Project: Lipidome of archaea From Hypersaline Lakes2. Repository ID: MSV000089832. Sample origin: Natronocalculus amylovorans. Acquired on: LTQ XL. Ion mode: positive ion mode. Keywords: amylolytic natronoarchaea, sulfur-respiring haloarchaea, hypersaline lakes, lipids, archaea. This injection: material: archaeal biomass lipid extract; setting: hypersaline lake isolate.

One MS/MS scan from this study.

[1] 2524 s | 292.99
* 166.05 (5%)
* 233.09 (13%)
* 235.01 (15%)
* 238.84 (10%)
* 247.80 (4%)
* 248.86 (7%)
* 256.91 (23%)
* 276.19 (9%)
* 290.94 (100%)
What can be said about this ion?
Likely inorganic or metal-containing ion. Confidence 0.65.
